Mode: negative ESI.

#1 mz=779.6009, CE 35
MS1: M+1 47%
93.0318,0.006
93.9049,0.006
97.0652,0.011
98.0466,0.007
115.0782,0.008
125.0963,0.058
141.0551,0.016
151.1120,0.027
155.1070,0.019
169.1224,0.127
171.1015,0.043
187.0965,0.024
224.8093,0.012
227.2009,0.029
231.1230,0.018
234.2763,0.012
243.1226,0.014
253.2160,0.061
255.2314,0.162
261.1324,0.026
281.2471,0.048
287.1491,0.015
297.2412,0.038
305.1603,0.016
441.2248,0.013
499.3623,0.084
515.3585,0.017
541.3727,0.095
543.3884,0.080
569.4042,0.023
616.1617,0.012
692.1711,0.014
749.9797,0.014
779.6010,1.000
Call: Ion formula probably C46H83O9-. Retention 6.3 min.
Annotated peaks: m/z 97.0652 C6H9O- | m/z 125.0963 C8H13O- | m/z 141.0551 C7H9O3- | m/z 151.1120 C10H15O- | m/z 155.1070 C9H15O2- | m/z 169.1224 C10H17O2- | m/z 171.1015 C9H15O3- | m/z 187.0965 C9H15O4- | m/z 227.2009 C14H27O2- | m/z 231.1230 C11H19O5- | m/z 243.1226 C12H19O5- | m/z 253.2160 C16H29O2- | m/z 255.2314 C16H31O2- | m/z 261.1324 C12H21O6- | m/z 281.2471 C18H33O2- | m/z 287.1491 C14H23O6- | m/z 297.2412 C18H33O3- | m/z 499.3623 C28H51O7- | m/z 541.3727 C30H53O8- | m/z 543.3884 C30H55O8- | m/z 569.4042 C32H57O8- | m/z 779.6010 C46H83O9- precursor

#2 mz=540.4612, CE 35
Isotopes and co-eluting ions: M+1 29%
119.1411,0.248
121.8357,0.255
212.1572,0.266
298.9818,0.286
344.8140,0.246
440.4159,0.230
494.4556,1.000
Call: Ion formula C32H62NO5-; adduct and structure open. Retention 6.2 min.

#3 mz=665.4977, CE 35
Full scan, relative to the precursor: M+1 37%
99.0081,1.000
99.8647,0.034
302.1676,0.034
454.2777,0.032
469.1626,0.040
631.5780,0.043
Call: Ion formula probably C39H69O8-. Estimated probability 0.65. Retention 6.2 min.
Annotated peaks: m/z 99.0081 C4H3O3-

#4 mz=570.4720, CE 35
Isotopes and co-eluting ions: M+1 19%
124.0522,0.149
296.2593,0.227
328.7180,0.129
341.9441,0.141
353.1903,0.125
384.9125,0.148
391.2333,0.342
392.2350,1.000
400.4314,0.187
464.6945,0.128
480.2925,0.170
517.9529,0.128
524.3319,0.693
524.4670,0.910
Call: Ion formula probably C33H64NO6-. This scan alone may not settle the call. Much of the strong signal is not assigned to this ion. Retention 6.3 min.

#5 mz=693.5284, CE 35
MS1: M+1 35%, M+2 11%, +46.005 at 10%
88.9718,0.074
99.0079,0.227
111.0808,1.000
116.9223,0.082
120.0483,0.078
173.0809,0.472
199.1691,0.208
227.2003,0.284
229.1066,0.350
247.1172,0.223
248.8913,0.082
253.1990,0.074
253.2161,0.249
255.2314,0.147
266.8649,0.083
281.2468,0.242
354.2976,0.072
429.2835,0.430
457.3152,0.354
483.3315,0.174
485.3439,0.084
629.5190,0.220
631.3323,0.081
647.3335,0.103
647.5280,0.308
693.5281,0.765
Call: Ion formula probably C41H73O8-. Retention 6.4 min.
Annotated peaks: m/z 99.0079 C4H3O3- | m/z 111.0808 C7H11O- | m/z 173.0809 C8H13O4- | m/z 199.1691 C12H23O2- | m/z 227.2003 C14H27O2- | m/z 229.1066 C11H17O5- | m/z 247.1172 C11H19O6- | m/z 253.2161 C16H29O2- | m/z 255.2314 C16H31O2- | m/z 281.2468 C18H33O2- | m/z 429.2835 C23H41O7- | m/z 457.3152 C25H45O7- | m/z 483.3315 C27H47O7- | m/z 693.5281 C41H73O8- precursor

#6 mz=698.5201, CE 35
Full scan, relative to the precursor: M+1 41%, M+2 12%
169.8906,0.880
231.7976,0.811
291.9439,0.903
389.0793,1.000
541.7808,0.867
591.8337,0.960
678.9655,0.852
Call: Reads as inorganic or metal-containing ion. Estimated probability 0.65. Retention 6.4 min.

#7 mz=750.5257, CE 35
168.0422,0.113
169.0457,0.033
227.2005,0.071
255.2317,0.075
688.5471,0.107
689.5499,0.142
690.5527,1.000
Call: Ion formula C39H77NO10P-; adduct and structure open. This scan alone may not settle the call. The spectrum may be mixed. Retention 6.5 min.

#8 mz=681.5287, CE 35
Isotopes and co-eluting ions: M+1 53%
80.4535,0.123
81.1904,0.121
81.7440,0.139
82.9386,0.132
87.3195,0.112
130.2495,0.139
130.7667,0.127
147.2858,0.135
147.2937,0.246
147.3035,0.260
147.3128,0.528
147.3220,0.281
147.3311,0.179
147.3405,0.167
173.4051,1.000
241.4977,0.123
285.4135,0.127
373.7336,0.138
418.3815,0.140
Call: Ion formula C40H73O8-; adduct and structure open. This scan alone may not settle the call. Much of the strong signal is not assigned to this ion. Retention 6.2 min.

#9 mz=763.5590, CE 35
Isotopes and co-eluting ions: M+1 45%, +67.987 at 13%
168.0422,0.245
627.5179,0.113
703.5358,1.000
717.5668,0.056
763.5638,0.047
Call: Probably SM 34:1;O3, C39H79N2O7P, as [M+HCOO]-. This scan alone may not settle the call. Estimated probability 0.72. Retention 6.1 min.
Annotated peaks: m/z 168.0422 C4H11NO4P- | m/z 703.5358 C38H76N2O7P- | m/z 763.5638 C40H80N2O9P- precursor

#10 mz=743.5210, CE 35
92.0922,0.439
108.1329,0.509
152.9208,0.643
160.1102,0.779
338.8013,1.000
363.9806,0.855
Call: Ion formula C42H76ClO8-; adduct and structure open. Another ion of the same compound would help confirm this. Much of the strong signal is not assigned to this ion. Retention 6.5 min.

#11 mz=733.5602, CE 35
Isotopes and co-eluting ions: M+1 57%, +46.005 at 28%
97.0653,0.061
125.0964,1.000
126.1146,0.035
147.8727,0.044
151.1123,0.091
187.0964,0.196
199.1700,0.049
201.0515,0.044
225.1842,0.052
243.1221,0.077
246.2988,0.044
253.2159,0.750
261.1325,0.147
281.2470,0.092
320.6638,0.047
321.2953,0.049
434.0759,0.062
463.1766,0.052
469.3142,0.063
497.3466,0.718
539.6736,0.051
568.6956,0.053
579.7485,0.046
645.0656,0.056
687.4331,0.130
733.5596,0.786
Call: Ion formula probably C44H77O8-. Class: Glycerolipids. Estimated probability 0.90. Retention 6.5 min.
Annotated peaks: m/z 97.0653 C6H9O- | m/z 125.0964 C8H13O- | m/z 151.1123 C10H15O- | m/z 187.0964 C9H15O4- | m/z 199.1700 C12H23O2- | m/z 225.1842 C14H25O2- | m/z 243.1221 C12H19O5- | m/z 253.2159 C16H29O2- | m/z 261.1325 C12H21O6- | m/z 281.2470 C18H33O2- | m/z 469.3142 C26H45O7- | m/z 497.3466 C28H49O7- | m/z 733.5596 C44H77O8- precursor

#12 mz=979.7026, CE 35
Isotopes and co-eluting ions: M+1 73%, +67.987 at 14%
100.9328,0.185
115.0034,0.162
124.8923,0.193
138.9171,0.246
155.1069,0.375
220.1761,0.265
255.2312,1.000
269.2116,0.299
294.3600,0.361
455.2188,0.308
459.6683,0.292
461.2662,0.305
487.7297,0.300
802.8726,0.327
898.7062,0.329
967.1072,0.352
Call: No annotation. Retention 6.4 min.

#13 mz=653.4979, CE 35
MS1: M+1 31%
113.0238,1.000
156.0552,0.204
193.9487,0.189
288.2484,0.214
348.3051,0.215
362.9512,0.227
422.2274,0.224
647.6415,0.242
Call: Ion formula probably C38H69O8-. Retention 6.3 min.

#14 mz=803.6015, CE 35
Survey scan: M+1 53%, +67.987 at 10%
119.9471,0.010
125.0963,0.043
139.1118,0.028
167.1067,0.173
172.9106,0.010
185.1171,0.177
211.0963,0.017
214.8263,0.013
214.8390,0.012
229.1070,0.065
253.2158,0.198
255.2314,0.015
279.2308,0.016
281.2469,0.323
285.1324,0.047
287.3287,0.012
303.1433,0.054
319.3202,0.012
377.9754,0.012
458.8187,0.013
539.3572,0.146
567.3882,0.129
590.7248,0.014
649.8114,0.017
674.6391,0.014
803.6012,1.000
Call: Ion formula probably C48H83O9-. Retention 6.2 min.
Annotated peaks: m/z 125.0963 C8H13O- | m/z 139.1118 C9H15O- | m/z 167.1067 C10H15O2- | m/z 185.1171 C10H17O3- | m/z 211.0963 C11H15O4- | m/z 229.1070 C11H17O5- | m/z 253.2158 C16H29O2- | m/z 255.2314 C16H31O2- | m/z 279.2308 C18H31O2- | m/z 281.2469 C18H33O2- | m/z 285.1324 C14H21O6- | m/z 303.1433 C14H23O7- | m/z 539.3572 C30H51O8- | m/z 567.3882 C32H55O8- | m/z 803.6012 C48H83O9- precursor

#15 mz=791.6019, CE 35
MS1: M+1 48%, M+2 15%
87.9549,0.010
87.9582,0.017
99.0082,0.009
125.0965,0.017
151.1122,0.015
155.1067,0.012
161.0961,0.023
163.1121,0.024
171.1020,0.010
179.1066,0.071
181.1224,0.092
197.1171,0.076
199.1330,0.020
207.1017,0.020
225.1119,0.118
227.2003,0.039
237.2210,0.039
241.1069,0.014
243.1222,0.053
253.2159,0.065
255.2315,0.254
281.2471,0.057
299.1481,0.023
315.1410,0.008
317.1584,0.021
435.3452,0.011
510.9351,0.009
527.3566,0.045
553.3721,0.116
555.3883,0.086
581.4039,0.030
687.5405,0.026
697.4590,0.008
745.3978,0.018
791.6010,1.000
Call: Ion formula probably C47H83O9-. Estimated probability 0.67. Retention 6.4 min.
Annotated peaks: m/z 125.0965 C8H13O- | m/z 151.1122 C10H15O- | m/z 155.1067 C9H15O2- | m/z 161.0961 C11H13O- | m/z 163.1121 C11H15O- | m/z 179.1066 C11H15O2- | m/z 181.1224 C11H17O2- | m/z 197.1171 C11H17O3- | m/z 199.1330 C11H19O3- | m/z 207.1017 C12H15O3- | m/z 225.1119 C12H17O4- | m/z 227.2003 C14H27O2- | m/z 237.2210 C16H29O- | m/z 241.1069 C12H17O5- | m/z 243.1222 C12H19O5- | m/z 253.2159 C16H29O2- | m/z 255.2315 C16H31O2- | m/z 281.2471 C18H33O2- | m/z 299.1481 C15H23O6- | m/z 317.1584 C15H25O7- | m/z 435.3452 C27H47O4- | m/z 527.3566 C29H51O8- | m/z 553.3721 C31H53O8- | m/z 555.3883 C31H55O8- | m/z 581.4039 C33H57O8- | m/z 791.6010 C47H83O9- precursor

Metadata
Sample origin: Homo sapiens
MS platform: Obitrap ID-X Tribrid
Clinical group: deceased body donor
Material: tibial bone
Decomposition stage: Fresh
Method: HILIC, negative ESI, metabolomics
Time: 2-10 days (fresh, pre-placement)
Title: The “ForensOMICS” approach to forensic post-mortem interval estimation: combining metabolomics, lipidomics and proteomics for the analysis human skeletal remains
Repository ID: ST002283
